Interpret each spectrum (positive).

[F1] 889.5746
(155.0839 | 10) = C5H16O3P+,(201.1632 | 10) = C15H21+,(243.1299 | 12),(257.1238 | 12) = C9H21O8+,(263.2603 | 11),(281.1331 | 10) = C22H17+,(283.0185 | 15),(341.3030 | 47),(342.3089 | 12),(395.3000 | 12) = C20H43O7+,(463.1852 | 11),(560.2905 | 11),(627.5344 | 100) = C41H71O4+,(628.5443 | 87) = C41H72O4+•,(629.5448 | 65),(630.5525 | 15),(631.5609 | 14),(767.4341 | 12)
Interpretation: Likely the lipid PI 38:3 (C47H85O13P, [M+H]+). Eluted at 6.7 min.

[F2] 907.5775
(184.0696 | 10),(245.2243 | 7) = C13H29N2O2+,(283.0170 | 25),(283.2815 | 8),(313.2725 | 57) = C19H37O3+,(314.2765 | 14),(341.2975 | 22),(393.2379 | 10),(436.2777 | 23),(437.2922 | 8),(454.2895 | 100),(455.2972 | 26),(456.3026 | 11),(476.2698 | 7),(518.3412 | 10) = C23H54NO7P2+,(627.5333 | 35),(628.5288 | 19) = C40H70NO4+,(629.5479 | 18)
Interpretation: Tentative composition C42H89N2O14P2+. Eluted at 6.7 min.

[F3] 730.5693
(135.1180 | 9) = C10H15+,(149.1313 | 12),(155.0113 | 15) = C3H8O5P+,(184.0744 | 40),(247.2376 | 9),(307.2982 | 14) = C21H39O+,(337.2716 | 87),(338.2829 | 11),(338.3258 | 8),(339.2875 | 100) = C21H39O3+,(340.2868 | 42) = C20H38NO3+,(341.2958 | 9),(392.2958 | 14) = C27H38NO+,(393.2968 | 9),(476.2816 | 9),(587.5369 | 22) = C39H71O3+,(588.5246 | 10),(589.5504 | 10)
Interpretation: Tentative composition C41H81NO7P+. Class: Glycerophospholipids. Eluted at 6.7 min.

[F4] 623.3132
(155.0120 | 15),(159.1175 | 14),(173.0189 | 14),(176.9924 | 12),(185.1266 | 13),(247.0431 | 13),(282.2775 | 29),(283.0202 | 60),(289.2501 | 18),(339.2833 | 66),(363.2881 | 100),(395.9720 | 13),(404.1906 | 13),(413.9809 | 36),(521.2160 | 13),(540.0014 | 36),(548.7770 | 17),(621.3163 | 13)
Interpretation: Tentative composition C29H52O12P+. A better scan would help confirm this. Eluted at 6.5 min.

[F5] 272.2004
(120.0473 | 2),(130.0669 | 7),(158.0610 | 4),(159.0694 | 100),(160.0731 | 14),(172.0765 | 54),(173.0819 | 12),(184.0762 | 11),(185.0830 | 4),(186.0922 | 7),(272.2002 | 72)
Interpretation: Ion formula C18H26NO+; adduct and structure open. A better scan would help confirm this. Eluted at 6.2 min.

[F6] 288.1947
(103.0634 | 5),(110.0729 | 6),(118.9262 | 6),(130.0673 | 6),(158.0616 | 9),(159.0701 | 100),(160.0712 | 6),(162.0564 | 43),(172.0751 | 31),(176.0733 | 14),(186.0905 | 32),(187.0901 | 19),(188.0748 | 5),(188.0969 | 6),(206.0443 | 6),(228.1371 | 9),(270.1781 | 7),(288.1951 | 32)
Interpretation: Ion formula C18H26NO2+; adduct and structure open. A better scan would help confirm this. Eluted at 6.2 min.

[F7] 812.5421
(111.1222 | 5),(120.9657 | 8),(135.1184 | 5),(146.9843 | 6) = C4H4O4P+,(156.0899 | 5),(184.0742 | 100),(184.1079 | 6),(207.9966 | 32),(250.1699 | 6),(264.2801 | 5),(274.0939 | 11) = C11H16NO7+,(339.2919 | 7),(341.3018 | 6),(437.1927 | 5),(627.5294 | 11),(628.5352 | 7),(629.5447 | 9),(812.5452 | 6) = C44H79NO10P+ (precursor)
Interpretation: Ion C44H79NO10P+, likely [M+H]+ of C44H78NO10P; structure open. Class: Glycerophospholipids. Eluted at 6.3 min.

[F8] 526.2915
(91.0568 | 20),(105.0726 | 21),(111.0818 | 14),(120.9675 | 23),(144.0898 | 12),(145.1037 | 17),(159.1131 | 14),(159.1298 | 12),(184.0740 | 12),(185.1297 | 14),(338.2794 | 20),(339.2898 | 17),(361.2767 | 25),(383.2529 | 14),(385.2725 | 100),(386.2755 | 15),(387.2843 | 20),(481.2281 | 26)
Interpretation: Tentative composition C27H45NO7P+. Eluted at 6.4 min.

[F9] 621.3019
(95.0902 | 40),(101.0723 | 9),(107.0874 | 10),(129.0572 | 10),(131.0891 | 11),(147.1183 | 9),(161.1328 | 12) = C12H17+,(172.1185 | 10),(175.1445 | 14),(203.1795 | 20) = C15H23+,(204.1795 | 14),(241.1893 | 9),(265.0136 | 9),(269.2190 | 12),(283.0148 | 9) = C15H8O4P+,(361.2725 | 100) = C23H37O3+,(362.2704 | 23),(540.0286 | 8)
Interpretation: Tentatively the lipid LPI 20:4 (C29H49O12P, [M+H]+). A better scan would help confirm this. Eluted at 6.2 min.

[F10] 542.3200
(86.0989 | 6),(109.1024 | 6) = C8H13+,(125.0003 | 3),(139.0187 | 4),(145.1102 | 4),(146.9837 | 47) = C4H4O4P+,(161.1312 | 9),(163.1521 | 4),(164.9961 | 10),(184.0748 | 100),(282.1089 | 4),(337.2755 | 52) = C21H37O3+,(338.2739 | 24),(356.0260 | 4),(359.2476 | 6),(483.2445 | 30),(484.2530 | 6),(542.3183 | 14) = C26H50NNaO7P+ (precursor)
Interpretation: Tentative composition C26H50NNaO7P+. Class: Glycerophospholipids. Eluted at 6.4 min.

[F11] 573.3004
(123.0486 | 6),(140.0692 | 5),(155.0133 | 11),(169.2212 | 5),(173.0747 | 8),(178.1170 | 5),(201.1690 | 6),(255.1169 | 5) = C20H15+,(313.2723 | 100) = C19H37O3+,(314.2732 | 36),(320.2281 | 6),(335.0670 | 5),(350.1051 | 6),(351.0179 | 5),(387.2896 | 9),(388.2953 | 6),(393.2432 | 8) = C19H38O6P+,(571.2716 | 5)
Interpretation: Tentatively the lipid LPI 16:0 (C25H49O12P, [M+H]+). A better scan would help confirm this. Eluted at 6.5 min.

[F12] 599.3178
(95.0887 | 17),(98.9878 | 5),(121.1041 | 19),(198.9618 | 5),(200.1488 | 5),(244.0484 | 7),(261.0334 | 5),(265.2569 | 5),(281.1838 | 5),(302.3313 | 8),(339.2875 | 100) = C21H39O3+,(340.2919 | 40),(341.2950 | 9),(410.9669 | 6),(426.6918 | 7),(483.2393 | 5) = C21H40O10P+,(522.2990 | 5),(577.0763 | 5)
Interpretation: Tentatively the lipid LPI 18:1 (C27H51O12P, [M+H]+). A better scan would help confirm this. Eluted at 6.5 min.

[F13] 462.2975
(95.0940 | 8),(98.9867 | 18),(105.0710 | 10) = C8H9+,(121.1060 | 13),(130.0920 | 9),(137.1212 | 7),(190.9653 | 15),(194.1911 | 7) = C13H24N+,(215.1105 | 11),(290.2829 | 100) = C20H36N+,(291.2858 | 18),(297.9736 | 7),(308.2979 | 22),(320.0028 | 8),(388.2644 | 8),(442.2455 | 7),(444.2982 | 24),(459.2194 | 8)
Interpretation: Ion formula C23H45NO6P+; adduct and structure open. Class: Glycerophospholipids. A better scan would help confirm this. Eluted at 6.6 min.

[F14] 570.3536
(84.0853 | 8),(91.0626 | 8),(95.0888 | 7),(113.0511 | 11),(114.0400 | 7),(147.1199 | 10),(184.0749 | 100),(184.1058 | 7),(185.0780 | 9),(252.2667 | 22),(253.2596 | 7),(264.2722 | 9),(281.1360 | 10),(282.2809 | 61) = C18H36NO+,(283.2812 | 18),(291.0108 | 8),(302.0804 | 8),(437.2011 | 11)
Interpretation: Tentatively the lipid LPC 22:5 (C30H52NO7P, [M+H]+). Eluted at 6.6 min.

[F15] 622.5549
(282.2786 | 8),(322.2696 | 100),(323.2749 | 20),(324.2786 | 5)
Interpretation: Tentative composition C42H72NO2+. A better scan would help confirm this. Much of the strong signal is not assigned to this ion. Eluted at 6.6 min.

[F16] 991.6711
(104.1115 | 7),(184.0740 | 3),(496.3381 | 100) = C24H51NO7P+,(497.3393 | 21),(498.3430 | 4),(510.3636 | 2),(518.3325 | 5),(599.4337 | 3),(991.6721 | 38) = C48H101N2O14P2+ (precursor)
Interpretation: Tentative composition C48H101N2O14P2+. Class: Glycerophospholipids. Eluted at 6.7 min.

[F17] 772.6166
(146.9817 | 5),(184.0746 | 100),(185.0775 | 13),(234.1774 | 5),(273.1512 | 7),(284.2007 | 6),(333.2470 | 5),(455.2114 | 8),(497.2125 | 8),(589.5107 | 7),(604.5207 | 5),(627.5356 | 7) = C41H71O4+,(628.5145 | 7),(629.5495 | 15) = C41H73O4+,(630.5515 | 6),(651.2314 | 5),(657.0693 | 6),(768.5429 | 7)
Interpretation: Likely the lipid PC O-36:2 (C44H86NO7P, [M+H]+). Eluted at 6.5 min.

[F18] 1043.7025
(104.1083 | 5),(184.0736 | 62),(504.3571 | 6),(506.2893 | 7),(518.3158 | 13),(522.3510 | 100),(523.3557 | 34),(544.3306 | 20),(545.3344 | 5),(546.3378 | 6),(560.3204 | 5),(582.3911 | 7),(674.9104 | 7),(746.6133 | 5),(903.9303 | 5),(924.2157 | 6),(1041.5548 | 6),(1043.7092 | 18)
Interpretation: Ion formula C52H105N2O14P2+; adduct and structure open. A better scan would help confirm this. Much of the strong signal is not assigned to this ion. Eluted at 6.8 min.

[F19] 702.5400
(95.0892 | 9),(104.1140 | 14),(108.0822 | 10),(121.1028 | 18),(135.1168 | 13) = C10H15+,(151.1521 | 10),(265.2600 | 9),(266.2860 | 12) = C18H36N+,(279.2744 | 11),(302.3053 | 10) = C18H40NO2+,(337.2783 | 9),(339.2894 | 100) = C21H39O3+,(364.2643 | 33) = C25H34NO+,(471.3023 | 10),(497.1801 | 9),(561.5200 | 12),(563.5504 | 11),(602.5203 | 8)
Interpretation: Ion C39H77NO7P+, likely [M+H]+ of C39H76NO7P; structure open. Class: Glycerophospholipids. Eluted at 6.8 min.

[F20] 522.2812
(93.0740 | 7),(98.9887 | 13),(109.0658 | 9) = C7H9O+,(123.1189 | 9),(147.1233 | 6),(152.0567 | 6),(161.1474 | 6),(175.1549 | 7),(184.0728 | 7),(209.1587 | 7),(219.1056 | 6),(278.9921 | 6),(286.1468 | 9),(337.2725 | 100) = C21H37O3+,(338.2801 | 15) = C17H41NO3P+,(339.2308 | 6),(339.2862 | 11),(351.2664 | 8) = C18H40O4P+
Interpretation: Likely the lipid LPS 18:2 (C24H44NO9P, [M+H]+). Eluted at 6.3 min.

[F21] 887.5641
(117.0713 | 10),(133.1033 | 8),(191.0697 | 10) = C11H11O3+,(205.0578 | 9),(283.0212 | 16) = C8H12O9P+,(339.2818 | 9),(340.3311 | 9),(341.3079 | 33),(342.3058 | 23),(421.2125 | 9) = C23H34O5P+,(500.2990 | 8),(547.2849 | 8) = C23H48O12P+,(596.8812 | 8),(603.5346 | 13) = C39H71O4+,(625.5174 | 9),(627.5350 | 100) = C41H71O4+,(628.5344 | 52),(629.5533 | 40) = C41H73O4+
Interpretation: Likely the lipid PI 38:4 (C47H83O13P, [M+H]+). Eluted at 6.5 min.

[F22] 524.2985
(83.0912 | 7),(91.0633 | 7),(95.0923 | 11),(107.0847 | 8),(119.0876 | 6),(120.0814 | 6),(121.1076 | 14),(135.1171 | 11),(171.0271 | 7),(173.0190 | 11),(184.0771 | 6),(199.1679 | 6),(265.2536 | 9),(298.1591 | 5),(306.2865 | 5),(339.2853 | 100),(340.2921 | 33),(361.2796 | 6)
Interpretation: Ion formula C24H47NO9P+; adduct and structure open. A better scan would help confirm this. Eluted at 6.6 min.

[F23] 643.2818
(91.0562 | 7),(110.0729 | 6),(113.0703 | 5),(141.0902 | 5) = C8H13O2+,(163.1083 | 6),(185.1292 | 7),(196.0013 | 7),(203.1834 | 9),(280.2561 | 8),(283.0203 | 100),(285.0184 | 5),(337.1034 | 7),(343.0559 | 5),(361.2707 | 23) = C21H38NaO3+,(362.2780 | 13),(385.2706 | 8),(509.2035 | 6),(643.2898 | 13) = C29H49NaO12P+ (precursor)
Interpretation: Tentatively the lipid LPI 20:4 (C29H49O12P, [M+Na]+). Eluted at 6.2 min.

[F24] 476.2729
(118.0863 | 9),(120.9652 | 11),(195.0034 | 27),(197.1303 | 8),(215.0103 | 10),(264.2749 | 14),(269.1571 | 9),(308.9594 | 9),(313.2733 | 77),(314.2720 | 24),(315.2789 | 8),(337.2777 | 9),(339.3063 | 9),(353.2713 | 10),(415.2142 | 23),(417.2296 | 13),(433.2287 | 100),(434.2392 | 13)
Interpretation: Ion formula C21H44NNaO7P+; adduct and structure open. Eluted at 6.7 min.

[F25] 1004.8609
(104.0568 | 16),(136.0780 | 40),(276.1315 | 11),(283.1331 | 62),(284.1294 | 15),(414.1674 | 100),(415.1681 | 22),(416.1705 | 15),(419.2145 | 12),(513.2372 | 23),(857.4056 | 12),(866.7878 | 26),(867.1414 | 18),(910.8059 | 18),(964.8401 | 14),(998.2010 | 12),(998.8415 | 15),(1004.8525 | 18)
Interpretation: Tentative composition C65H114NO6+. Eluted at 6.2 min.

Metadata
Species: Homo sapiens
Mass spectrometer: maXis
Sample metadata: method: Bruker maXis Impact II, C18 reversed-phase LC-MS/MS; clinical group: cystic fibrosis; extract: ethyl acetate and methanol; material: sputum
Dataset: Longitudinal CF Sputum Samples
Accession: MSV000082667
